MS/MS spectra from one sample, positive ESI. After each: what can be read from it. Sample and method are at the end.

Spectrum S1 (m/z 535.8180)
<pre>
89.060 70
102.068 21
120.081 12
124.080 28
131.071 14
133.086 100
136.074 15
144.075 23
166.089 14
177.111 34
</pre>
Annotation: Small ions: 133.086 C6H13O3+, 131.071 C6H11O3+, 120.081 C8H10N+, 89.060 C4H9O2+. Often a marker: 133.086 (polyethylene glycol unit), 89.060 (polyethylene glycol unit); isomers are possible. No formula scored well. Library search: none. Retention time: 4.0 min.

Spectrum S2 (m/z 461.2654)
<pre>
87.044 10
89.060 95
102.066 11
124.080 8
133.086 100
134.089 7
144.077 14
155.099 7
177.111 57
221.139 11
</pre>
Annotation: Small ions: 133.086 C6H13O3+, 102.066 C3H8N3O+, 89.060 C4H9O2+, 87.044 C4H7O2+. Often a marker: 133.086 (polyethylene glycol unit), 89.060 (polyethylene glycol unit); isomers are possible. No formula scored well. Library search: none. Retention time: 3.8 min.

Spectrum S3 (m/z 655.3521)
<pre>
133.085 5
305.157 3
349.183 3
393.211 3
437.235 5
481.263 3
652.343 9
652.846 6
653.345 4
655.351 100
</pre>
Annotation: Tentative composition C30H55O15+. This scan alone may not settle the call. Retention time: 3.9 min.

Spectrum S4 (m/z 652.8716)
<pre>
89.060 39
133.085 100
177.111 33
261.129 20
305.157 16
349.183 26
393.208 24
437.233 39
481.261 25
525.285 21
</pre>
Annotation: Small ions: 133.085 C6H13O3+, 89.060 C4H9O2+. Often a marker: 133.085 (polyethylene glycol unit), 89.060 (polyethylene glycol unit); isomers are possible. No formula scored well. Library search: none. Retention time: 3.9 min.

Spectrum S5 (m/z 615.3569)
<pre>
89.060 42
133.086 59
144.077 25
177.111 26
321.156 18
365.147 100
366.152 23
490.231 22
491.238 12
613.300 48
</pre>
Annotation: Small ions: 133.086 C6H13O3+, 89.060 C4H9O2+. Often a marker: 133.086 (polyethylene glycol unit), 89.060 (polyethylene glycol unit); isomers are possible. No formula scored well. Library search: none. Retention time: 4.1 min.

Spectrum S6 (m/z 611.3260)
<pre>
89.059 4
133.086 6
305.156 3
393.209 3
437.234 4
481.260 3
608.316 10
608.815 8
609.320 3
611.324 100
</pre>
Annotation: Small ions: 133.086 C6H13O3+, 89.059 C4H9O2+. Often a marker: 133.086 (polyethylene glycol unit), 89.059 (polyethylene glycol unit); isomers are possible. No formula scored well. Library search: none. Retention time: 3.8 min.

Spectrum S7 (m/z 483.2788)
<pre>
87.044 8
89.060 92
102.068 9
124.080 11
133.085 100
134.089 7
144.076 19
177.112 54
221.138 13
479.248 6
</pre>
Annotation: Small ions: 144.076 C5H10N3O2+, 133.085 C6H13O3+, 89.060 C4H9O2+, 87.044 C4H7O2+. Often a marker: 133.085 (polyethylene glycol unit), 89.060 (polyethylene glycol unit); isomers are possible. No formula scored well. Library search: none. Retention time: 3.9 min.

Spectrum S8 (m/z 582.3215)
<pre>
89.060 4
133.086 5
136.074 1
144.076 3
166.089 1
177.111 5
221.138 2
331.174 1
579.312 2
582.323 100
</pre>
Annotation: Small ions: 144.076 C5H10N3O2+, 133.086 C6H13O3+. Often a marker: 133.086 (polyethylene glycol unit); isomers are possible. No formula scored well. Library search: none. Retention time: 4.1 min.

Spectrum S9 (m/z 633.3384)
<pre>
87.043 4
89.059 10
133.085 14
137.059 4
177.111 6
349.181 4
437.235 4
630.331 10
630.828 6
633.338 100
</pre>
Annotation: Small ions: 133.085 C6H13O3+, 89.059 C4H9O2+. Often a marker: 133.085 (polyethylene glycol unit), 89.059 (polyethylene glycol unit); isomers are possible. No formula scored well. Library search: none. Retention time: 3.9 min.

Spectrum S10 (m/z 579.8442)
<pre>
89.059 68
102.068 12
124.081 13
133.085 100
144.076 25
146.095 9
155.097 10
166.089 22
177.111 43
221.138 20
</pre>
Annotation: Small ions: 144.076 C5H10N3O2+. No formula scored well. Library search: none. Retention time: 4.1 min.

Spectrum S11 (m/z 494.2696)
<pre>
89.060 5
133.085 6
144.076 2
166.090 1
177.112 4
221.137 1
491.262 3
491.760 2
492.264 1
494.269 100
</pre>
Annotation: Small ions: 144.076 C5H10N3O2+, 89.060 C4H9O2+. Often a marker: 89.060 (polyethylene glycol unit); isomers are possible. No formula scored well. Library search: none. Retention time: 3.9 min.

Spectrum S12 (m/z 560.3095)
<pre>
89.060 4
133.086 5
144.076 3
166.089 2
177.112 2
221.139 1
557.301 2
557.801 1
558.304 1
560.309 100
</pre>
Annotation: Small ions: 144.076 C5H10N3O2+, 133.086 C6H13O3+. Often a marker: 133.086 (polyethylene glycol unit); isomers are possible. No formula scored well. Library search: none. Retention time: 4.0 min.

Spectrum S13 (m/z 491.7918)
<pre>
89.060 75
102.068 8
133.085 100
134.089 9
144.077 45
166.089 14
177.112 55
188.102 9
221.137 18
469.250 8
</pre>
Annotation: Small ions: 144.077 C5H10N3O2+, 133.085 C6H13O3+, 89.060 C4H9O2+. Often a marker: 133.085 (polyethylene glycol unit), 89.060 (polyethylene glycol unit); isomers are possible. No formula scored well. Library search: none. Retention time: 3.9 min.

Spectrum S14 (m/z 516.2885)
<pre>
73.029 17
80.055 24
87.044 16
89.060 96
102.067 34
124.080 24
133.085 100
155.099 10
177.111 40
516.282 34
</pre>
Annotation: Small ions: 133.085 C6H13O3+, 89.060 C4H9O2+, 87.044 C4H7O2+, 73.029 C3H5O2+. Often a marker: 133.085 (polyethylene glycol unit), 89.060 (polyethylene glycol unit); isomers are possible. No formula scored well. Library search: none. Retention time: 4.0 min.

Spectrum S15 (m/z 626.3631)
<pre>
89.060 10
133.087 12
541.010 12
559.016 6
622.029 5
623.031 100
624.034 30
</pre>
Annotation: Tentative composition C34H49N4O7+. What was isolated is the M+1 isotope of that ion. Retention time: 4.2 min.

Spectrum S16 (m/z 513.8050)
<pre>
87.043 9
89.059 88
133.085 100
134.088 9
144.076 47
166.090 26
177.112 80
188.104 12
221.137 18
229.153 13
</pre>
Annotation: Small ions: 144.076 C5H10N3O2+, 133.085 C6H13O3+, 89.059 C4H9O2+, 87.043 C4H7O2+. Often a marker: 133.085 (polyethylene glycol unit), 89.059 (polyethylene glycol unit); isomers are possible. No formula scored well. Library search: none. Retention time: 3.9 min.

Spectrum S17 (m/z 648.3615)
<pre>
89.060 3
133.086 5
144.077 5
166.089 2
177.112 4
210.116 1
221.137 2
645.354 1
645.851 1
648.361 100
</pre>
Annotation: Small ions: 133.086 C6H13O3+, 89.060 C4H9O2+. Often a marker: 133.086 (polyethylene glycol unit), 89.060 (polyethylene glycol unit); isomers are possible. No formula scored well. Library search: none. Retention time: 4.1 min.

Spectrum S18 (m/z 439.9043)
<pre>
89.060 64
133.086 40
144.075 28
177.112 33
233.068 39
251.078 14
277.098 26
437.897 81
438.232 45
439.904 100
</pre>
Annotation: Small ions: 133.086 C6H13O3+, 89.060 C4H9O2+. Often a marker: 133.086 (polyethylene glycol unit), 89.060 (polyethylene glycol unit); isomers are possible. No formula scored well. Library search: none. Retention time: 4.1 min.

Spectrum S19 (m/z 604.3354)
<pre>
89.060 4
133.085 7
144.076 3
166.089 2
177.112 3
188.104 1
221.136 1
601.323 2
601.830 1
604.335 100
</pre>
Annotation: Small ions: 144.076 C5H10N3O2+, 89.060 C4H9O2+. Often a marker: 89.060 (polyethylene glycol unit); isomers are possible. No formula scored well. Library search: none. Retention time: 4.1 min.

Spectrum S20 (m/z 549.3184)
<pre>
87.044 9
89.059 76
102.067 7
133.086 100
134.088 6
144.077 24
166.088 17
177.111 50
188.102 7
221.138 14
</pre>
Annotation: Small ions: 133.086 C6H13O3+, 89.059 C4H9O2+, 87.044 C4H7O2+. Often a marker: 133.086 (polyethylene glycol unit), 89.059 (polyethylene glycol unit); isomers are possible. No formula scored well. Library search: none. Retention time: 4.0 min.

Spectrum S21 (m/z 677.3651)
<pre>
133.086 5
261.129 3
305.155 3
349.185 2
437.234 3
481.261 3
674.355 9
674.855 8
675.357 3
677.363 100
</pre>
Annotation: Small ions: 133.086 C6H13O3+. Often a marker: 133.086 (polyethylene glycol unit); isomers are possible. No formula scored well. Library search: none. Retention time: 3.9 min.

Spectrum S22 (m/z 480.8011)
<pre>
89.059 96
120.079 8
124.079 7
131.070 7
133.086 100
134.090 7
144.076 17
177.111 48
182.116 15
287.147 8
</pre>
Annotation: Small ions: 133.086 C6H13O3+, 131.070 C6H11O3+, 89.059 C4H9O2+. Often a marker: 133.086 (polyethylene glycol unit), 89.059 (polyethylene glycol unit); isomers are possible. No formula scored well. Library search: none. Retention time: 3.9 min.

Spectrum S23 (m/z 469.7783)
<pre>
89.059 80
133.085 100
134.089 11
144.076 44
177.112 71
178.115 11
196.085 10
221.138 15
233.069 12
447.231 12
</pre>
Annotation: Small ions: 89.059 C4H9O2+. Often a marker: 89.059 (polyethylene glycol unit); isomers are possible. No formula scored well. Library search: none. Retention time: 3.8 min.

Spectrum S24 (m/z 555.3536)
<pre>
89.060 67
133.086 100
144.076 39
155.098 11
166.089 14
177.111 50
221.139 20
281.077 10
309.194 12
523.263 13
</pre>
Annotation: Small ions: 144.076 C5H10N3O2+, 133.086 C6H13O3+. Often a marker: 133.086 (polyethylene glycol unit); isomers are possible. No formula scored well. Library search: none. Retention time: 4.0 min.

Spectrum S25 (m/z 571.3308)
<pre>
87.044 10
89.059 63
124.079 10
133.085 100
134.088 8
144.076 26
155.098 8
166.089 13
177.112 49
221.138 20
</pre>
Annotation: Small ions: 144.076 C5H10N3O2+, 89.059 C4H9O2+, 87.044 C4H7O2+. Often a marker: 89.059 (polyethylene glycol unit); isomers are possible. No formula scored well. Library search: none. Retention time: 4.1 min.

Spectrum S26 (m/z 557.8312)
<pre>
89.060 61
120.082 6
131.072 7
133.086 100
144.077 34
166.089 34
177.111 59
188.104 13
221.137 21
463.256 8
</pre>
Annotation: Small ions: 133.086 C6H13O3+, 89.060 C4H9O2+. Often a marker: 133.086 (polyethylene glycol unit), 89.060 (polyethylene glycol unit); isomers are possible. No formula scored well. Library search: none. Retention time: 4.0 min.

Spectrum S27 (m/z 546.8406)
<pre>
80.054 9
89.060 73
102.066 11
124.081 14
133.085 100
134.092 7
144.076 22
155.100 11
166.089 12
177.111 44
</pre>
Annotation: Small ions: 102.066 C3H8N3O+, 89.060 C4H9O2+. Often a marker: 89.060 (polyethylene glycol unit); isomers are possible. No formula scored well. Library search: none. Retention time: 4.0 min.

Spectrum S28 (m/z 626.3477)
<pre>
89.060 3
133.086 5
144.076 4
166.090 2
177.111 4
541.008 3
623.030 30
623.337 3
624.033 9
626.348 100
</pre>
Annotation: Small ions: 144.076 C5H10N3O2+, 133.086 C6H13O3+, 89.060 C4H9O2+. Often a marker: 133.086 (polyethylene glycol unit); isomers are possible. No formula scored well. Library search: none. Retention time: 4.1 min.

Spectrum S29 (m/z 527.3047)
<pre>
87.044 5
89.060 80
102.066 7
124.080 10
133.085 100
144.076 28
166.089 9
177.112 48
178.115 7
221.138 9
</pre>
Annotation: Small ions: 144.076 C5H10N3O2+, 89.060 C4H9O2+, 87.044 C4H7O2+. Often a marker: 89.060 (polyethylene glycol unit); isomers are possible. No formula scored well. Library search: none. Retention time: 4.0 min.

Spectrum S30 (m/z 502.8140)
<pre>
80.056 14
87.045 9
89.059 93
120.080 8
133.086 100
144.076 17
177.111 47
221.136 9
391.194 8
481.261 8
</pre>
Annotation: Small ions: 133.086 C6H13O3+, 120.080 C8H10N+, 89.059 C4H9O2+. Often a marker: 133.086 (polyethylene glycol unit), 89.059 (polyethylene glycol unit); isomers are possible. No formula scored well. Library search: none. Retention time: 3.9 min.

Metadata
Species: Homo sapiens
Acquired on: maXis
Preparation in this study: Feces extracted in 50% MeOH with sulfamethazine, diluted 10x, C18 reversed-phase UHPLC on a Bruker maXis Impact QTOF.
Method: C18 RP-UHPLC, Bruker maXis Impact
Extract: 50% methanol
Clinical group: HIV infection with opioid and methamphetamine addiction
Material: feces
Treatment: no buffer
Study: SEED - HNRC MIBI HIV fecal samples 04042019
